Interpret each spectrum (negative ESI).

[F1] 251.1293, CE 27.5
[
251.1291; 100% "precursor"
225.1496; 2%
207.1388; 19% "C13H19O2- (loss of CO2)"
197.1180; 13% "C11H17O3- (loss of C3H2O)"
179.1440; 3% "C12H19O- (loss of C2O3)"
171.1387; 8%
154.1313; 2%
153.1279; 40% "C10H17O- (loss of C4H2O3)"
151.1123; 11% "C10H15O- (loss of C4H4O3)"
123.0445; 4% "C7H7O2- (loss of C7H12O2)"
99.0442; 4%
71.0492; 2%
71.0127; 23%
59.0126; 3%
]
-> Likely formula C14H20O4 ([M-H]-, ion C14H19O4-).
Structure candidates for C14H20O4 [M-H]-, most likely first: O=C(O)C=CC(=O)OC1CCCC2CCCCC21 (13%) | CC1(C)C2CCC1(C)C(OC(=O)C=CC(=O)O)C2 (12%) | none of these (75%)

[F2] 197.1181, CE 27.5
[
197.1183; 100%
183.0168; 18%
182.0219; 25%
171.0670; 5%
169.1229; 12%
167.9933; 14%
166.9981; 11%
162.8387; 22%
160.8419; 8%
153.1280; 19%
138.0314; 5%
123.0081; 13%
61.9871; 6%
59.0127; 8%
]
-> Tentative composition C11H17O3-. The call may need more than this one scan.

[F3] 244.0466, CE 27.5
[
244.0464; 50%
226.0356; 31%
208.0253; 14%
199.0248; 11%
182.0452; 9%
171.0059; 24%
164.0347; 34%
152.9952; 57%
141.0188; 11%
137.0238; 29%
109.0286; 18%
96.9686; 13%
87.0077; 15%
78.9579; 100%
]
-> Tentative composition C9H10NO7-.

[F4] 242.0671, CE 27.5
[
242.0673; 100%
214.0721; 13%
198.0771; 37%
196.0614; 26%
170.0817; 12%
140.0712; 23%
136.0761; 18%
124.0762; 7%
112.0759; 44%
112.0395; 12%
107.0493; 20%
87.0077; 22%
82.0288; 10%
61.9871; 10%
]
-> Neutral losses: CO to 214.0721, CO2 to 198.0771, CH2O2 to 196.0614. Formula: undetermined. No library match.

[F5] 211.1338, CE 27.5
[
211.1338; 100% "precursor"
196.0372; 1%
193.1231; 4% "C12H17O2- (loss of H2O)"
193.0979; 1%
183.1386; 12% "C11H19O2- (loss of CO)"
167.1436; 2% "C11H19O- (loss of CO2)"
167.1071; 2% "C10H15O2- (loss of C2H4O)"
151.0602; 2%
137.0235; 1%
121.0287; 1%
95.0131; 1% "C5H3O2- (loss of C7H16O)"
71.0123; 1%
69.0334; 1%
59.0125; 2%
]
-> Tentative composition C12H19O3-. The call may need more than this one scan.

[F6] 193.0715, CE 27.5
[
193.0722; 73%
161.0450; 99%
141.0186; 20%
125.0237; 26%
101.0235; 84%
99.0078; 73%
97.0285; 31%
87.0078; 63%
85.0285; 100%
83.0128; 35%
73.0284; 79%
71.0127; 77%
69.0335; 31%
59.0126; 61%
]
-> Tentative composition C7H13O6-. The call may need more than this one scan.

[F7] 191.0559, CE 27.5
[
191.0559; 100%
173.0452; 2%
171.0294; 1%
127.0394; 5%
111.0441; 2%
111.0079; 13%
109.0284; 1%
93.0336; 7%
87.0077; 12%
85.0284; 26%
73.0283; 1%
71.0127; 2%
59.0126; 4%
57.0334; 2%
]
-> Tentative composition C7H11O6-. The call may need more than this one scan.

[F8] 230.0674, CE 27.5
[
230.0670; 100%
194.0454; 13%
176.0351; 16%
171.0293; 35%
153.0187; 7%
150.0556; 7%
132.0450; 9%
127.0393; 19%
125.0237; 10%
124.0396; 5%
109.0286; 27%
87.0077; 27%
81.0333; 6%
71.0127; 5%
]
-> Neutral losses: 3 H2O to 176.0351. Formula: undetermined. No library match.

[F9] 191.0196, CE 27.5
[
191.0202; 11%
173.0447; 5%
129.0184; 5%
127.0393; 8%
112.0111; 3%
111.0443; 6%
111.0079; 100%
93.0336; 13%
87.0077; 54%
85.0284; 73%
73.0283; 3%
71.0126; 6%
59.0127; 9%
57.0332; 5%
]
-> Tentative composition C6H7O7-. The call may need more than this one scan.

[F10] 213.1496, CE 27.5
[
213.1496; 100% "precursor"
196.1424; 2%
195.1389; 21% "C12H19O2- (loss of H2O)"
184.1419; 2%
183.1388; 25% "C11H19O2- (loss of CH2O)"
70.0064; 1%
59.0125; 1%
]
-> Likely formula C12H22O3 ([M-H]-, ion C12H21O3-).

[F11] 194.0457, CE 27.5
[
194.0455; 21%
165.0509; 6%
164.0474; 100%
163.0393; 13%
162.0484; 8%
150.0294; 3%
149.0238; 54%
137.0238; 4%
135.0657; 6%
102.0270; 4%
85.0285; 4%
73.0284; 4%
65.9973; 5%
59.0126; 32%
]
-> Likely formula C9H9NO4 ([M-H]-, ion C9H8NO4-).

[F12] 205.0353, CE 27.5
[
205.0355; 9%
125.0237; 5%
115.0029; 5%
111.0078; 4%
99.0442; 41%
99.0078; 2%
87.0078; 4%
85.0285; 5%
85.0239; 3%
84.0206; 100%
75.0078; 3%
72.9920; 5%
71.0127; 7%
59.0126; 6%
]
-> Tentative composition C7H9O7-. The call may need more than this one scan.

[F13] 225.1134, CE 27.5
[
225.1133; 75% "precursor"
208.1062; 10%
207.1026; 100% "C12H15O3- (loss of H2O)"
197.1180; 7% "C11H17O3- (loss of CO)"
181.1231; 16% "C11H17O2- (loss of CO2)"
163.1125; 34% "C11H15O- (loss of CH2O3)"
153.1279; 9% "C10H17O- (loss of C2O3)"
135.0807; 7% "C9H11O- (loss of C3H6O3)"
109.0650; 65% "C7H9O- (loss of C5H8O3)"
97.0286; 11% "C5H5O2- (loss of C7H12O2)"
83.0491; 7%
81.0336; 7%
61.9872; 8%
59.0126; 19%
]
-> Tentative composition C12H17O4-. The call may need more than this one scan.

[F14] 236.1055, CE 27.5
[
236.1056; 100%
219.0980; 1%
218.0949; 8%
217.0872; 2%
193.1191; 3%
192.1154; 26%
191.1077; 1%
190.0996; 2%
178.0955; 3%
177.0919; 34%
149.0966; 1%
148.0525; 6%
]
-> Neutral losses: H2O to 218.0949, CO2 to 192.1154. Formula: undetermined. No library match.

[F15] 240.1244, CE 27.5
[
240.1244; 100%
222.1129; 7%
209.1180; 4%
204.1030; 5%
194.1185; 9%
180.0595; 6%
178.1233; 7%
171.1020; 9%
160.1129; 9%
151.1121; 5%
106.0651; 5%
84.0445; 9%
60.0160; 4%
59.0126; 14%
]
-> Tentative composition C12H18NO4-.

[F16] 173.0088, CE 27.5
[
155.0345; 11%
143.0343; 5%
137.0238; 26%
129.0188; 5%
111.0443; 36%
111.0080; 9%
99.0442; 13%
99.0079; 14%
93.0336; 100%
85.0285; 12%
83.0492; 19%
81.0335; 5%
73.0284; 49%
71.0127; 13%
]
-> Ion formula C6H5O6-; adduct and structure open.

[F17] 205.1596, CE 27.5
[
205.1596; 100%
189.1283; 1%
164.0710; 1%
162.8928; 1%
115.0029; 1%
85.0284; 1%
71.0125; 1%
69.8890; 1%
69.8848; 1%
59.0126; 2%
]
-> Likely formula C14H22O ([M-H]-, ion C14H21O-).

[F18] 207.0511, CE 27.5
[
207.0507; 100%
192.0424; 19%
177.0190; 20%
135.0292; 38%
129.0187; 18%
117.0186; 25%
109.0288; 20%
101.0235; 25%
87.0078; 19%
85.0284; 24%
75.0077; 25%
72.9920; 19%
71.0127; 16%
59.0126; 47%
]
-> Ion formula C7H11O7-; adduct and structure open.

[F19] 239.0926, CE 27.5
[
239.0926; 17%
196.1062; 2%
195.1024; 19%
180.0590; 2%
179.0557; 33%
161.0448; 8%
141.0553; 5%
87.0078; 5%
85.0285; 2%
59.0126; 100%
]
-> Tentative composition C12H15O5-. The call may need more than this one scan.

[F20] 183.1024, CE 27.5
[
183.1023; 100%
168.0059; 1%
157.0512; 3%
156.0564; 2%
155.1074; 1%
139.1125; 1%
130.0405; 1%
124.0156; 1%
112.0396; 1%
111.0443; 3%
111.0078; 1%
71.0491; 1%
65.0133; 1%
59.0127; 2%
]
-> Tentative composition C10H15O3-.

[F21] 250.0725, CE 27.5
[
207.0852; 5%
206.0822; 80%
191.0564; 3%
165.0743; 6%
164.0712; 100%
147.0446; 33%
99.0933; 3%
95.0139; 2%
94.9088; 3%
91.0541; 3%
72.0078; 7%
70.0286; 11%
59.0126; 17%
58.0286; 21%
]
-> Neutral losses: CO2 to 206.0822, C3H2O3 to 164.0712. Formula: undetermined. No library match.

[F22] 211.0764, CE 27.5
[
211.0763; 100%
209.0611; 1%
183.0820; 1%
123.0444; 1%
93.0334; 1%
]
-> Ion formula C14H11O2-; adduct and structure open.

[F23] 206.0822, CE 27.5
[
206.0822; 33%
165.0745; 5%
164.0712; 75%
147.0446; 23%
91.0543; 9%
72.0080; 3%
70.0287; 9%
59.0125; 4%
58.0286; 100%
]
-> Tentative composition C11H12NO3-. The call may need more than this one scan.

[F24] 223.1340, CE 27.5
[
223.1340; 100% "precursor"
208.0377; 5%
206.1268; 2%
205.1232; 21% "C13H17O2- (loss of H2O)"
196.1421; 2%
195.1388; 23% "C12H19O2- (loss of CO)"
193.0139; 3%
179.1435; 9% "C12H19O- (loss of CO2)"
179.1081; 3% "C11H15O2- (loss of C2H4O)"
167.1072; 7% "C10H15O2- (loss of C3H4O)"
71.0491; 2%
69.0334; 7%
61.9871; 4%
59.0126; 14%
]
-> Tentative composition C13H19O3-. The call may need more than this one scan.

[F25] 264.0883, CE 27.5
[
189.0750; 5%
188.0714; 100% "C11H10NO2- (loss of C2H4O3)"
158.0603; 2%
145.0654; 7% "C10H9O- (loss of C3H5NO4)"
97.0160; 7%
96.0081; 15%
59.0126; 2%
]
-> Likely formula C13H15NO5 ([M-H]-, ion C13H14NO5-).

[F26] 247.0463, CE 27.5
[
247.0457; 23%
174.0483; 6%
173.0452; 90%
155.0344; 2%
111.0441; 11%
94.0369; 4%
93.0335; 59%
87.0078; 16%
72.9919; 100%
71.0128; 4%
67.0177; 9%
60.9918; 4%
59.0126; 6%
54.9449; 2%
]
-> Ion formula C9H11O8-; adduct and structure open.

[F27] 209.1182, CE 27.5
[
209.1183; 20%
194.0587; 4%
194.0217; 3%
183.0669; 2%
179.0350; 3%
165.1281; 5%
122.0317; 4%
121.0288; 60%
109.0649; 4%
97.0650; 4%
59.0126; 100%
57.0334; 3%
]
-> Tentative composition C12H17O3-. The call may need more than this one scan.

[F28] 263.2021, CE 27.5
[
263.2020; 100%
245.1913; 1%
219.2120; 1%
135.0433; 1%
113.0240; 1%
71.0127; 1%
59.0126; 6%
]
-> Neutral losses: H2O to 245.1913, CO2 to 219.2120. Formula: undetermined. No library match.

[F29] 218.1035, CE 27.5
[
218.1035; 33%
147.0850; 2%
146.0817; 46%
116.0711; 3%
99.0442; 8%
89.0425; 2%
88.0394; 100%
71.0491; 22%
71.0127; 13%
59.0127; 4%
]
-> pantothenic acid, CC(C)(CO)C(O)C(=O)NCCC(=O)O; C9H17NO5, [M-H]-. No standard was run.

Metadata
Source given for the study: Michelia maudiae
Mass spectrometer: Q Exactive
Title: Reference metabolome of Michelia maudiae, several tissues, redundant spectra removed
